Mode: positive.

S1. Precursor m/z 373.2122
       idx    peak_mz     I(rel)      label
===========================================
         1     57.071         45    C4H9+
         2     74.097        100  C4H12N+
         3     79.055          8    C6H7+
         4     91.055         44    C7H7+
         5     95.049          2
         6    105.034         67   C7H5O+
         7    119.050          6   C8H7O+
         8    122.060         31  C7H8NO+
         9    224.273          3
Which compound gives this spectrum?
Best ion formula, uncertain: C21H29N2O4+. (p = 0.60). Retention time: 6.3 min.

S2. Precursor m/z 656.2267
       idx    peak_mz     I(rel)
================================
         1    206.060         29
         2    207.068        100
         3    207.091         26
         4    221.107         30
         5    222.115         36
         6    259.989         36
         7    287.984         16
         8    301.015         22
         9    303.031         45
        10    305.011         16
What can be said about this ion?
Not annotated. Retention time: 6.1 min.

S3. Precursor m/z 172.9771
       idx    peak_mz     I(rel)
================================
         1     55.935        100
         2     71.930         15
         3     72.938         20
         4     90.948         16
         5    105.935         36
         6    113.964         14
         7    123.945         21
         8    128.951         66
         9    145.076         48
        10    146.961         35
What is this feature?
Reads as inorganic or metal-containing ion. (p = 0.80). Retention time: 6.5 min.

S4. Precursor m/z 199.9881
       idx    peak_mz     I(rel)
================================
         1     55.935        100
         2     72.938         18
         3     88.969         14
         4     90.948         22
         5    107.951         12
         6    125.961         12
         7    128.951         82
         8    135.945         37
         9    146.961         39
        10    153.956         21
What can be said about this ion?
Reads as inorganic or metal-containing ion. (p = 0.80). Retention time: 6.1 min.

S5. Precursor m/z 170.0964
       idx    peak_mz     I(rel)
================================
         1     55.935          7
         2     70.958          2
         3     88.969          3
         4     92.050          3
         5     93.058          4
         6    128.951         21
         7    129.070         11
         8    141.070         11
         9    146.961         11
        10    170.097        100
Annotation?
Best ion formula, uncertain: C12H12N+. Retention time: 6.6 min.

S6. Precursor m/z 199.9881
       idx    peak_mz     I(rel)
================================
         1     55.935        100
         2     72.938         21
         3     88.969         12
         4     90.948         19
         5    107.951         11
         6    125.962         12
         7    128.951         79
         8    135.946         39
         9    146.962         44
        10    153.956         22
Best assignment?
Reads as inorganic or metal-containing ion. (p = 0.80). Retention time: 7.0 min.

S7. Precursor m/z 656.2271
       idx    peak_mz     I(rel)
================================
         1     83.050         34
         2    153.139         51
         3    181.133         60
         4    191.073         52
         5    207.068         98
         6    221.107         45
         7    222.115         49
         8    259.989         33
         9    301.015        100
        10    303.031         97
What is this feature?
By mass alone: 153.139 C9H17N2+, 83.050 C5H7O+. Tentative formulas, best first: C32H38N3O10S+ (score 0.11, explains 100%). Retention time: 6.6 min.

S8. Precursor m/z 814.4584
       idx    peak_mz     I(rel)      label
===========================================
         1     58.066          5   C3H8N+
         2     71.050         14   C4H7O+
         3     79.055          7    C6H7+
         4     81.070         11    C6H9+
         5     83.050         33   C5H7O+
         6     88.076         17 C4H10NO+
         7     98.097          5  C6H12N+
         8    109.065        100   C7H9O+
         9    116.071          5 C5H10NO2+
        10    174.113          5 C8H16NO3+
Annotation?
C41H68NO15+; most likely C41H67NO15 as [M+H]+. No structure assigned. (p = 0.98). Retention time: 6.2 min.
Chance of each structure for C41H67NO15 [M+H]+: Leucomycin V, 3-acetate 4B-butanoate, CCCC(=O)OC1C(C)OC(OC2C(C)OC(OC3C(CC=O)CC(C)C(O)C=CC=CCC(C)OC(=O)CC(OC(C)=O)C3OC)C(O)C2N(C)C)CC1(C)O, p=0.19; midecamycin, CCC(=O)OC1CC(=O)OC(C)CC=CC=CC(O)C(C)CC(CC=O)C(OC2OC(C)C(OC3CC(C)(O)C(OC(=O)CC)C(C)O3)C(N(C)C)C2O)C1OC, p=0.13; CCCC(=O)OC1C(C)OC(OC2C(C)OC(OC3C(CC=O)CC(C)C(OC(C)=O)C=CC=CCC(C)OC(=O)CC(O)C3OC)C(O)C2N(C)C)CC1(C)O, p=0.07; COC1C(OC(C)=O)CC(=O)OC(C)CC=CC=CC(O)C(C)CC(CC=O)C1OC1OC(C)C(OC2CC(C)(O)C(OC(=O)C(C)C)C(C)O2)C(N(C)C)C1O (in silico), p=0.07; CCCC(=O)OC1(C)CC(OC2C(C)OC(OC3C(CC=O)CC(C)C(O)C=CC=CCC(C)OC(=O)CC(OC(C)=O)C3OC)C(O)C2N(C)C)OC(C)C1O, p=0.06; something else, p=0.48

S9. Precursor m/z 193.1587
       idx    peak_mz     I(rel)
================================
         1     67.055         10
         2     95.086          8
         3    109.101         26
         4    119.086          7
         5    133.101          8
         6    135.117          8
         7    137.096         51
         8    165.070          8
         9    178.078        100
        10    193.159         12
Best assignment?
C13H21O+; most likely C13H20O as [M+H]+. No structure assigned. Retention time: 6.7 min.

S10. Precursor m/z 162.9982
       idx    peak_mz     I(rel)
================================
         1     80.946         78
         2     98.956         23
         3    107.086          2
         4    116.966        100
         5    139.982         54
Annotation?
Reads as inorganic or metal-containing ion. (p = 0.80). Retention time: 6.5 min.

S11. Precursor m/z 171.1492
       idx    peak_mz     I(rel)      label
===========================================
         1     55.055         21 C4H7+ loss of C5H12N2O
         2     72.045        100 C3H6NO+ loss of C6H13N
         3     83.086         29 C6H11+ loss of C3H8N2O
         4     89.071         51 C3H9N2O+ loss of C6H10
         5     89.940         20
         6    107.951         18
         7    125.961         14
         8    130.966         15
         9    148.977         24
        10    171.149         11 precursor
What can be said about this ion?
C9H19N2O+; most likely C9H18N2O as [M+H]+. No structure assigned. (p = 0.86). Retention time: 6.4 min.
Chance of each structure for C9H18N2O [M+H]+: 3-Cyclohexyl-1,1-dimethylurea, CN(C)C(=O)NC1CCCCC1, p=0.48; something else, p=0.52

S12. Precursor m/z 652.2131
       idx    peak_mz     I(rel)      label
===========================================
         1    219.092          7 C15H11N2+
         2    220.099         16 C15H12N2+•
         3    221.107          9 C15H13N2+
         4    222.115          8
         5    248.095         29 C16H12N2O+•
         6    257.991          8 C13H9BrN+
         7    299.018        100 C15H12BrN2+
         8    300.026         10 C15H13BrN2+•
         9    327.012         14
        10    342.023         13 C16H13BrN3O+
What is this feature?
Best ion formula, uncertain: C32H39BrN5O5+. (p = 0.77). Retention time: 6.3 min.

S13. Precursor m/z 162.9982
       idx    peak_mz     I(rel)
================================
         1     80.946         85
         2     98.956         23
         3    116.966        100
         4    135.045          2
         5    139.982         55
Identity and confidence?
Reads as inorganic or metal-containing ion. (p = 0.80). Retention time: 6.1 min.

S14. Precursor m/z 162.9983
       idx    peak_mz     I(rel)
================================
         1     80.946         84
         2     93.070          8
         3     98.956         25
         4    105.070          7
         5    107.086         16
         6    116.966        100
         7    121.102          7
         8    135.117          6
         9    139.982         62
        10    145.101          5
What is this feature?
Reads as inorganic or metal-containing ion. (p = 0.80). Retention time: 7.1 min.

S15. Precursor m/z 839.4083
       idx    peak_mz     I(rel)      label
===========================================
         1     69.034         33   C4H5O+
         2     81.071         51    C6H9+
         3     95.050         31   C6H7O+
         4     99.092         55 C5H11N2+
         5    101.108        100 C5H13N2+
         6    105.070         43    C8H9+
         7    107.086         43   C8H11+
         8    109.065         43   C7H9O+
         9    133.101         31  C10H13+
        10    137.060         61  C8H9O2+
Identity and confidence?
Tentatively COC1C=COC2(C)Oc3c(C)c(O)c4c(O)c(c(C=NN5CCN(C)CC5)c(O)c4c3C2=O)NC(=O)C(C)=CC2OC2C(C)C(O)C(C)C(O)C(C)C(OC(C)=O)C1C or a related isomer (C43H58N4O13, [M+H]+). Class: Naphthofurans. (p = 0.52). Retention time: 7.1 min.
Chance of each structure for C43H58N4O13 [M+H]+: COC1C=COC2(C)Oc3c(C)c(O)c4c(O)c(c(C=NN5CCN(C)CC5)c(O)c4c3C2=O)NC(=O)C(C)=CC=CC(C)(O)C(O)C(C)C(O)C(C)C(OC(C)=O)C1C, p=0.15; COC1C=COC2(C)Oc3c(C)c(O)c4c(O)c(c(C=NN5CCN(C)CC5)c(O)c4c3C2=O)NC(=O)C(C)=CC=CC(CO)C(O)C(C)C(O)C(C)C(OC(C)=O)C1C, p=0.08; COC1C=COC2(C)Oc3c(C)c(O)c4c(O)c(c(C=NN5CCN(C)CC5)c(O)c4c3C2=O)NC(=O)C(C)=CC2OC2C(C)C(O)C(C)C(O)C(C)C(OC(C)=O)C1C, p=0.05; something else, p=0.72

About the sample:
Instrument: Q Exactive HF
Preparation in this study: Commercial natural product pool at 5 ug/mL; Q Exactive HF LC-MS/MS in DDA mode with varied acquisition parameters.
Dose: 5 ug/mL
Method: DDA, NCE 50
Material: commercial natural products pool
Dataset: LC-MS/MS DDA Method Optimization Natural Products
Keywords: Natural compounds, Parameters, DDA
